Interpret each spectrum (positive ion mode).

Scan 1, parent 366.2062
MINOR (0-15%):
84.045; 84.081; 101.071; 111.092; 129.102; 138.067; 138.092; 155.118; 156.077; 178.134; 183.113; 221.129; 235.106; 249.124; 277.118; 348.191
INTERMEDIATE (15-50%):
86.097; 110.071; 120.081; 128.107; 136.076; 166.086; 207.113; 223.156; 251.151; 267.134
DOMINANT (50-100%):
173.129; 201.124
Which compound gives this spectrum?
Low-mass fragments fit 173.129 C8H17N2O2+, 156.077 C6H10N3O2+, 155.118 C8H15N2O+, 138.092 C8H12NO+, 136.076 C8H10NO+, 129.102 C6H13N2O+, 128.107 C7H14NO+, 120.081 C8H10N+, 110.071 C5H8N3+, 101.071 C4H9N2O+, 86.097 C5H12N+, 84.081 C5H10N+, 84.045 C4H6NO+. Possible markers: 136.076 (tyrosine immonium), 120.081 (phenylalanine immonium), 110.071 (histidine immonium). It comes off at 2.2 min.

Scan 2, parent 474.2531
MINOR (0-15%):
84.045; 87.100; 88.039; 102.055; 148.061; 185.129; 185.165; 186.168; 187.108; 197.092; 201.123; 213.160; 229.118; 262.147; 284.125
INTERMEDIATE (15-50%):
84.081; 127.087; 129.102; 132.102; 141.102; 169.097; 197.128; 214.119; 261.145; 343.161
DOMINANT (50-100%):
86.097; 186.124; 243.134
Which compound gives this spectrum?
Low-mass fragments fit 169.097 C8H13N2O2+, 141.102 C7H13N2O+, 132.102 C6H14NO2+, 129.102 C6H13N2O+, 127.087 C6H11N2O+, 102.055 C4H8NO2+, 88.039 C3H6NO2+, 86.097 C5H12N+, 84.081 C5H10N+, 84.045 C4H6NO+. Possible markers: 86.097 (leucine or isoleucine immonium), 84.081 (lysine or pipecolate immonium). It comes off at 2.2 min.

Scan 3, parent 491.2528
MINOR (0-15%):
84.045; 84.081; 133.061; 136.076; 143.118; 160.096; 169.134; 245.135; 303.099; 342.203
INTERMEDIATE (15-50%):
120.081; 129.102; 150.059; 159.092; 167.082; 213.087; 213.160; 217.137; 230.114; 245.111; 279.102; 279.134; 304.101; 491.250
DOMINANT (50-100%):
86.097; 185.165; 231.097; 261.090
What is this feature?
Low-mass fragments fit 169.134 C9H17N2O+, 167.082 C8H11N2O2+, 159.092 C10H11N2+, 136.076 C8H10NO+, 129.102 C6H13N2O+, 120.081 C8H10N+, 86.097 C5H12N+, 84.081 C5H10N+, 84.045 C4H6NO+. Possible markers: 159.092 (tryptophan immonium), 120.081 (phenylalanine immonium), 86.097 (leucine or isoleucine immonium). It comes off at 2.3 min.

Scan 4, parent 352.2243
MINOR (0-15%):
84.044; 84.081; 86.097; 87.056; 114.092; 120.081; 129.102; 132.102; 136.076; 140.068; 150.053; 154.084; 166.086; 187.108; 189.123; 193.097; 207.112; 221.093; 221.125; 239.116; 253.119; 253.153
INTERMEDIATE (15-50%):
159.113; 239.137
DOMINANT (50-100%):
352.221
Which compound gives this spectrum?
Low-mass fragments fit 159.113 C7H15N2O2+, 136.076 C8H10NO+, 120.081 C8H10N+, 86.097 C5H12N+. Possible markers: 136.076 (tyrosine immonium), 120.081 (phenylalanine immonium). It comes off at 2.2 min.

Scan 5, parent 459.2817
MINOR (0-15%):
84.045 [C4H6NO+]; 102.055 [C4H8NO2+]; 118.086 [C5H12NO2+]; 129.066 [C5H9N2O2+]; 129.102 [C6H13N2O+]; 132.102; 169.134 [C9H17N2O+]; 171.150 [C9H19N2O+]; 183.113 [C9H15N2O2+]; 199.145 [C10H19N2O2+]; 199.181; 201.124 [C9H17N2O3+]; 217.137; 225.124 [C11H17N2O3+]; 231.170 [C11H23N2O3+]; 247.111; 252.061 [C10H10N3O5+]; 324.192; 342.201
INTERMEDIATE (15-50%):
185.165 [C10H21N2O+]; 197.129 [C10H17N2O2+]; 213.160 [C11H21N2O2+]; 217.155 [C10H21N2O3+]; 229.119 [C10H17N2O4+]; 243.134 [C11H19N2O4+]; 247.131 [C13H17N3O2+•]
DOMINANT (50-100%):
86.097 [C5H12N+]; 215.139 [C10H19N2O3+]
Best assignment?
Ion C21H39N4O7+, likely [M+H]+ of C21H38N4O7; structure open. It comes off at 2.3 min.

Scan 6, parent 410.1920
MINOR (0-15%):
84.081; 85.040 [C3H5N2O+]; 88.039; 91.054; 119.049; 129.102; 132.102 [C6H14NO2+]; 135.068; 146.060 [C9H8NO+]; 188.071 [C11H10NO2+]; 191.082 [C10H11N2O2+]; 201.122; 206.081 [C11H12NO3+]; 233.092 [C12H13N2O3+ loss of C7H15NO4]; 234.076; 279.098 [C13H15N2O5+ loss of C6H13NO2]
INTERMEDIATE (15-50%):
86.097 [C5H12N+]
DOMINANT (50-100%):
136.076 [C8H10NO+]; 251.103 [C12H15N2O4+ loss of C7H13NO3]
Identity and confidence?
[M+H]+ of C19H27N3O7; a weak lead is Asp-Tyr-Ile, CCC(C)C(NC(=O)C(Cc1ccc(O)cc1)NC(=O)C(N)CC(=O)O)C(=O)O or something close to it. It comes off at 2.2 min.
Structure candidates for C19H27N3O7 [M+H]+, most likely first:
- Asp-Tyr-Leu, CC(C)CC(NC(=O)C(Cc1ccc(O)cc1)NC(=O)C(N)CC(=O)O)C(=O)O: 0.27
- Asp-Tyr-Ile, CCC(C)C(NC(=O)C(Cc1ccc(O)cc1)NC(=O)C(N)CC(=O)O)C(=O)O: 0.17
- something else: 0.56

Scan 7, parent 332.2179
MINOR (0-15%):
87.055 [C3H7N2O+]; 120.081; 128.107 [C7H14NO+]; 132.102 [C6H14NO2+]; 149.060 [C9H9O2+ loss of C6H21N3O3]
INTERMEDIATE (15-50%):
201.123 [C9H17N2O3+ loss of C6H13NO2]; 219.134 [C9H19N2O4+ loss of C6H11NO]
DOMINANT (50-100%):
86.097 [C5H12N+]; 173.129 [C8H17N2O2+ loss of C7H13NO3]
What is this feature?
[M+H]+ of C15H29N3O5; a weak lead is Leu-Ser-Ile, CCC(C)C(NC(=O)C(CO)NC(=O)C(N)CC(C)C)C(=O)O or something close to it. It comes off at 2.3 min.
Structure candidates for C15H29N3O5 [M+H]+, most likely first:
- Ile-Ser-Ile, CCC(C)C(N)C(=O)NC(CO)C(=O)NC(C(=O)O)C(C)CC: 0.11
- Leu-Ser-Leu, CC(C)CC(N)C(=O)NC(CO)C(=O)NC(CC(C)C)C(=O)O: 0.06
- Ile-Ser-Leu, CCC(C)C(N)C(=O)NC(CO)C(=O)NC(CC(C)C)C(=O)O: 0.04
- Leu-Ser-Ile, CCC(C)C(NC(=O)C(CO)NC(=O)C(N)CC(C)C)C(=O)O: 0.04
- something else: 0.75

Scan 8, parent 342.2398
MINOR (0-15%):
110.071; 229.155 [C11H21N2O3+ loss of C6H11NO]
INTERMEDIATE (15-50%):
227.176 [C12H23N2O2+ loss of C5H9NO2]
DOMINANT (50-100%):
86.097 [C5H12N+]; 116.071 [C5H10NO2+]; 199.181 [C11H23N2O+ loss of C6H9NO3]
Best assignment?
[M+H]+ of C17H31N3O4; a weak lead is Ile-Ile-Pro, CCC(C)C(N)C(=O)NC(C(=O)N1CCCC1C(=O)O)C(C)CC or something close to it. Class: Carboxylic acids and derivatives. It comes off at 2.2 min.
Structure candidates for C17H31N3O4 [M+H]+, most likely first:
- Ile-Ile-Pro, CCC(C)C(N)C(=O)NC(C(=O)N1CCCC1C(=O)O)C(C)CC: 0.25
- Ile-Leu-Pro, CCC(C)C(N)C(=O)NC(CC(C)C)C(=O)N1CCCC1C(=O)O: 0.08
- Leu-Ile-Pro, CCC(C)C(NC(=O)C(N)CC(C)C)C(=O)N1CCCC1C(=O)O: 0.05
- Leu-Leu-Pro, CC(C)CC(N)C(=O)NC(CC(C)C)C(=O)N1CCCC1C(=O)O: 0.05
- something else: 0.57

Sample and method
Organism or sample type: Bacillus subtilis
Acquired on: Q Exactive
Title: Bacillus-Fungus interaction IV
